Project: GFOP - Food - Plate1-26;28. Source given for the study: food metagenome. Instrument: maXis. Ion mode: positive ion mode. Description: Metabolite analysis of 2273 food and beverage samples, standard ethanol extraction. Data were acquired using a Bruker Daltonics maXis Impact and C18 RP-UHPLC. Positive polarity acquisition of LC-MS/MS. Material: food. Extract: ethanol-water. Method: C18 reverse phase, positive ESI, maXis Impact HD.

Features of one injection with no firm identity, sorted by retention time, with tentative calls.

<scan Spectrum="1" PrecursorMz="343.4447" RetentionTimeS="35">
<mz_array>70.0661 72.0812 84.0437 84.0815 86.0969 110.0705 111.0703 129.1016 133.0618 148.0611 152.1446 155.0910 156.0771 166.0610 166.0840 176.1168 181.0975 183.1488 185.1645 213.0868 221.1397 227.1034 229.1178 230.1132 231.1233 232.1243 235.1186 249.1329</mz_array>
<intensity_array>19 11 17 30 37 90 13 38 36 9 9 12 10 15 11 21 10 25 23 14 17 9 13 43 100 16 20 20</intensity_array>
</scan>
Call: Low-mass fragments fit 110.0705 C5H8N3+, 86.0969 C5H12N+, 84.0437 C4H6NO+, 72.0812 C4H10N+. Formula: undetermined. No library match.

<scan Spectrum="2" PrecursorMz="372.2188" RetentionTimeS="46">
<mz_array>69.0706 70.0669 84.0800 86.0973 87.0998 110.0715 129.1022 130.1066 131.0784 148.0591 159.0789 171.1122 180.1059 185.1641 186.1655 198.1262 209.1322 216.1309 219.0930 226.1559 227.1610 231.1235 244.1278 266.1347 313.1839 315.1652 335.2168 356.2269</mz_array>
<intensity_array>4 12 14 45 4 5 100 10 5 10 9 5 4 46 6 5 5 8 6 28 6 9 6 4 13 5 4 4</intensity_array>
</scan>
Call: Low-mass fragments fit 129.1022 C6H13N2O+, 84.0800 C5H10N+. Formula: undetermined. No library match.

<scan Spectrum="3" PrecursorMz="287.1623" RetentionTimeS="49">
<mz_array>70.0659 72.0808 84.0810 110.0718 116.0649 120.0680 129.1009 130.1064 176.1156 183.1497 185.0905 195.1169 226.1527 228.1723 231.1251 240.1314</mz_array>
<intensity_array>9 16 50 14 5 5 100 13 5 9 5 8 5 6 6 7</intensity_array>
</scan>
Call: Low-mass fragments fit 84.0810 C5H10N+, 72.0808 C4H10N+. Formula: undetermined. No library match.

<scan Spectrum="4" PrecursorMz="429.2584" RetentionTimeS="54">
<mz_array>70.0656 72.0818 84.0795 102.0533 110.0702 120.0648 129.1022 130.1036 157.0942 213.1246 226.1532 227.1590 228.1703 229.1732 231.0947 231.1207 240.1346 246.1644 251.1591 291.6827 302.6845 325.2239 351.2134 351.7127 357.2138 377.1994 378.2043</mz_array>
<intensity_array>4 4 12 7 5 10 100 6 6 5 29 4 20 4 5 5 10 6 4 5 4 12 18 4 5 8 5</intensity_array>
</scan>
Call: Low-mass fragments fit 129.1022 C6H13N2O+, 120.0648 C4H10NO3+. Formula: undetermined. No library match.

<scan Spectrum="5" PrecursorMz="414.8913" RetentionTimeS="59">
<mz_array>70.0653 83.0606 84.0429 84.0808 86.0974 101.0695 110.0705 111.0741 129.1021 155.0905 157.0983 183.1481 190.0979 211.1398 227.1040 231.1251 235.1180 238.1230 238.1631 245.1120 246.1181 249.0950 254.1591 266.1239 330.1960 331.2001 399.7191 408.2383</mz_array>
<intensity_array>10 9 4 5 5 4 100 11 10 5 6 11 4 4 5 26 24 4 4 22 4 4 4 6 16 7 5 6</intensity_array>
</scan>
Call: Low-mass fragments fit 129.1021 C6H13N2O+, 110.0705 C5H8N3+, 83.0606 C4H7N2+, 70.0653 C4H8N+. Formula: undetermined. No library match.

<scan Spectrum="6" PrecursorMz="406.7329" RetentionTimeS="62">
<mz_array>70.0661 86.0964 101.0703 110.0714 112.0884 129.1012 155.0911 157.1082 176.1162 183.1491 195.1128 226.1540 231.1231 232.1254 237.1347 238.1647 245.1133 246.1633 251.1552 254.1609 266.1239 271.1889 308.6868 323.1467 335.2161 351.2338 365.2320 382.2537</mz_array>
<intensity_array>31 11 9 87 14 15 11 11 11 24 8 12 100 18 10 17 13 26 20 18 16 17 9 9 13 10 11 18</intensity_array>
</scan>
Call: Low-mass fragments fit 101.0703 C4H9N2O+, 86.0964 C5H12N+. Formula: undetermined. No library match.

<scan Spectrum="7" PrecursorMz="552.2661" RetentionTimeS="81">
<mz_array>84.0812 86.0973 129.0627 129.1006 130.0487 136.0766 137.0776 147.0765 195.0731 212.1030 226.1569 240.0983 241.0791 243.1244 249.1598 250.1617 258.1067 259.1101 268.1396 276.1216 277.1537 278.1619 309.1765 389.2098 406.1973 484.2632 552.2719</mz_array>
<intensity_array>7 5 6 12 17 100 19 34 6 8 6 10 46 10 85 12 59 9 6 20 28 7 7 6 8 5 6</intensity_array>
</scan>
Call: C25H38N5O9+; most likely C25H37N5O9 as [M+H]+. No structure assigned. Likely class: Polypeptides.
Peak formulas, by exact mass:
484.2632 C23H38N3O8+
309.1765 C11H25N4O6+
277.1537 C15H21N2O3+
276.1216 C15H18NO4+
258.1067 C10H16N3O5+
249.1598 C14H21N2O2+
212.1030 C9H14N3O3+
147.0765 C5H11N2O3+
130.0487 C5H8NO3+
84.0812 C5H10N+
Chance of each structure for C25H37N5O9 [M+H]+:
CC(C)CC(NC(=O)C(N)Cc1ccc(O)cc1)C(=O)NC(CCC(=O)O)C(=O)NC(CCC(N)=O)C(=O)O (in silico), p=0.07
CCC(C)C(NC(=O)C(N)Cc1ccc(O)cc1)C(=O)NC(CCC(=O)O)C(=O)NC(CCC(N)=O)C(=O)O (in silico), p=0.03
something else, p=0.90

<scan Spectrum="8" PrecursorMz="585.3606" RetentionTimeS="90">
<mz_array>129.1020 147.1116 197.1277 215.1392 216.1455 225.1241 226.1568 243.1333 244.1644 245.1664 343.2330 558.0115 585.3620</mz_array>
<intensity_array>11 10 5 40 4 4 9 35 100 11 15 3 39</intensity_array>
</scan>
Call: Tentatively CCC(C)C(NC(=O)C(N)CCC(=O)O)C(=O)NC(C(=O)N1CCCC1C(=O)NC(CCCCN)C(=O)O)C(C)C or a related isomer (C27H48N6O8, [M+H]+). Likely class: Polypeptides.
Peak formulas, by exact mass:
585.3620 precursor
343.2330 C16H31N4O4+
244.1644 C11H22N3O3+
215.1392 C10H19N2O3+
197.1277 C10H17N2O2+
147.1116 C6H15N2O2+
129.1020 C6H13N2O+
Chance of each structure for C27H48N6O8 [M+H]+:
CCC(C)C(NC(=O)C(N)CCC(=O)O)C(=O)NC(C(=O)N1CCCC1C(=O)NC(CCCCN)C(=O)O)C(C)C, p=0.21
something else, p=0.79

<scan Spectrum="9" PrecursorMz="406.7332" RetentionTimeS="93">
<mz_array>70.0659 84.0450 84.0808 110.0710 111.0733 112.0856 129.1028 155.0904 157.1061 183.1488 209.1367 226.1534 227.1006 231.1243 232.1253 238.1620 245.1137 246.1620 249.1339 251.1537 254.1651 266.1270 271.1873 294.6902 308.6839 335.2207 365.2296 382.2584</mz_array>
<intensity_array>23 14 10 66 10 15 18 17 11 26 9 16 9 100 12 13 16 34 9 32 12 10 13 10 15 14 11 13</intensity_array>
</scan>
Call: Low-mass fragments fit 84.0808 C5H10N+, 84.0450 C4H6NO+. Formula: undetermined. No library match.

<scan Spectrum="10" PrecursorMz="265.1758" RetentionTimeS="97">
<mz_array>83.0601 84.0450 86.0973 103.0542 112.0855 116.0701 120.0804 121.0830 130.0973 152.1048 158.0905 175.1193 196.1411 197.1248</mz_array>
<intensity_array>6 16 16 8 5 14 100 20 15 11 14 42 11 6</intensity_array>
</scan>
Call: Low-mass fragments fit 116.0701 C5H10NO2+. Formula: undetermined. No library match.

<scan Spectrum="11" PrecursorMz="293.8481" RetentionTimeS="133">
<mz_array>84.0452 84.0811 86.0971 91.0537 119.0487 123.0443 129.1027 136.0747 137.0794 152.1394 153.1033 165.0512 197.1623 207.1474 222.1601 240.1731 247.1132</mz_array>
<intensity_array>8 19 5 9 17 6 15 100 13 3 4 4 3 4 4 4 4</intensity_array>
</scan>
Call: Low-mass fragments fit 91.0537 C7H7+, 84.0811 C5H10N+. Formula: undetermined. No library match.

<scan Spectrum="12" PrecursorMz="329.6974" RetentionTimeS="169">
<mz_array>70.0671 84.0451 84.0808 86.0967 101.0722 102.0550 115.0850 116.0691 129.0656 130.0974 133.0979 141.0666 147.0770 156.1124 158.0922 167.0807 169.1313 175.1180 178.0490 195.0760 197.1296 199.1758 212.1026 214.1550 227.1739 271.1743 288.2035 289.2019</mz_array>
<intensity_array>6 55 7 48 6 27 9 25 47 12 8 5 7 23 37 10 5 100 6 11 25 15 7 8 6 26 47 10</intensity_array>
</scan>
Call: Low-mass fragments fit 129.0656 C5H9N2O2+, 102.0550 C4H8NO2+, 86.0967 C5H12N+, 84.0808 C5H10N+. Formula: undetermined. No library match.

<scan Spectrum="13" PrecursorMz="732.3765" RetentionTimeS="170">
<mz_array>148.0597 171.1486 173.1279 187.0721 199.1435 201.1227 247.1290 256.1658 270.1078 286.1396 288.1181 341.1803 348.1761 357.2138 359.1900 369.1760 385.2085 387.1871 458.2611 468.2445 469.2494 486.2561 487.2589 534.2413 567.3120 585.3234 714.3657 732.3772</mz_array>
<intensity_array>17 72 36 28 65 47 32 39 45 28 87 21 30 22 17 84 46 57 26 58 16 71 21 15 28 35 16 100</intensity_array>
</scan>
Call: C31H54N7O13+; most likely C31H53N7O13 as [M+H]+. No structure assigned.
Peak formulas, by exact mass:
732.3772 precursor
714.3657 C31H52N7O12+
534.2413 C21H36N5O11+
486.2561 C21H36N5O8+
387.1871 C16H27N4O7+
201.1227 C9H17N2O3+
199.1435 C10H19N2O2+
187.0721 C8H7N6+
173.1279 C8H17N2O2+
171.1486 C9H19N2O+
148.0597 C5H10NO4+
Chance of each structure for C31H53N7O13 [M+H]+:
CC(C)C(N)C(=O)NC(C(=O)NCC(=O)NC(CCC(=O)O)C(=O)NC(C(=O)NC(C(=O)NC(CCC(=O)O)C(=O)O)C(C)C)C(C)O)C(C)C (in silico), p=0.17
something else, p=0.83

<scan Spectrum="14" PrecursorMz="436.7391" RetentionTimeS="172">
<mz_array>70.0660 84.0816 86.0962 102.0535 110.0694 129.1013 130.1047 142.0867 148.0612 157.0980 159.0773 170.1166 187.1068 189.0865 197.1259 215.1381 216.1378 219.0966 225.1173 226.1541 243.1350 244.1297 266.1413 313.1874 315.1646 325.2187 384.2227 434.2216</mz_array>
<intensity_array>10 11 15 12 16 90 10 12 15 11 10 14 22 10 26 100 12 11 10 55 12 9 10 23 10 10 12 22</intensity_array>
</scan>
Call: Low-mass fragments fit 142.0867 C7H12NO2+, 86.0962 C5H12N+. Formula: undetermined. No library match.

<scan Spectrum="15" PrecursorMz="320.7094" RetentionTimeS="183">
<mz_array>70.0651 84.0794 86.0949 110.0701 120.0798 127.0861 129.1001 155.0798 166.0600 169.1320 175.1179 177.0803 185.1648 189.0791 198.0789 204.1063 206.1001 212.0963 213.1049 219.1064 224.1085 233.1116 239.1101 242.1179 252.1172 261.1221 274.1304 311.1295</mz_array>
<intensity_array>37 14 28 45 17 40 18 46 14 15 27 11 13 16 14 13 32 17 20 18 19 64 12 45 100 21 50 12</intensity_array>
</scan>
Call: Low-mass fragments fit 120.0798 C8H10N+, 110.0701 C5H8N3+, 70.0651 C4H8N+. Formula: undetermined. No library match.

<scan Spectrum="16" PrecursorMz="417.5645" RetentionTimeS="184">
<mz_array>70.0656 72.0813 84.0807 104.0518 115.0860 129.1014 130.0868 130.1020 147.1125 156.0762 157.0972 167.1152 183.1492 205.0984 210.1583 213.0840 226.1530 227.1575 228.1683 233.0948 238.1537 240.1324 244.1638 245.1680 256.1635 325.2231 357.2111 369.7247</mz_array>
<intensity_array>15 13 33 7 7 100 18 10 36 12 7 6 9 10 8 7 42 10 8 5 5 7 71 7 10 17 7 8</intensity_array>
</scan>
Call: Low-mass fragments fit 156.0762 C6H10N3O2+, 147.1125 C6H15N2O2+, 115.0860 C5H11N2O+, 84.0807 C5H10N+, 72.0813 C4H10N+, 70.0656 C4H8N+. Formula: undetermined. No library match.

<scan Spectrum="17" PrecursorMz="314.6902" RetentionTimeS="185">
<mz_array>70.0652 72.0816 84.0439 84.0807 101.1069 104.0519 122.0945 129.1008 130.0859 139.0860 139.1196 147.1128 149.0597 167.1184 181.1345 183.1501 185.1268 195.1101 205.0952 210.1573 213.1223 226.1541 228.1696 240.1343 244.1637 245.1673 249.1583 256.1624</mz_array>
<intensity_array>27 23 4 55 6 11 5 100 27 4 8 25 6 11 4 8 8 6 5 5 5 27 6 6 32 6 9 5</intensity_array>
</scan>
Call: Low-mass fragments fit 101.1069 C5H13N2+, 84.0807 C5H10N+, 70.0652 C4H8N+. Formula: undetermined. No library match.

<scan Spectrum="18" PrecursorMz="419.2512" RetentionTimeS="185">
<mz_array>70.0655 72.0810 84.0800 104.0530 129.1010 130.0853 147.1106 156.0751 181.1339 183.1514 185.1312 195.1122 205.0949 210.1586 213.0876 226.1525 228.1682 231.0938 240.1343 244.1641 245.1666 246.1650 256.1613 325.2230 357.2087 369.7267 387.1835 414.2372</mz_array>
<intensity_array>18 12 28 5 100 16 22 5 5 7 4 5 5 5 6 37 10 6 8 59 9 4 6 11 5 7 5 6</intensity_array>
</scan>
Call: Low-mass fragments fit 84.0800 C5H10N+, 72.0810 C4H10N+, 70.0655 C4H8N+. Formula: undetermined. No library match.

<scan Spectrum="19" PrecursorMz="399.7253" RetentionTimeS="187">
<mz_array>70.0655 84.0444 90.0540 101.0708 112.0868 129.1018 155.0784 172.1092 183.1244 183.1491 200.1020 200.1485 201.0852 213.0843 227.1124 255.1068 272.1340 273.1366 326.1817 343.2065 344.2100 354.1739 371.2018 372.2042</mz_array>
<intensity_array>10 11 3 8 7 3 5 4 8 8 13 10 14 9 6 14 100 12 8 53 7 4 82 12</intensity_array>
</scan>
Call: Low-mass fragments fit 101.0708 C4H9N2O+, 84.0444 C4H6NO+, 70.0655 C4H8N+. Formula: undetermined. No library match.
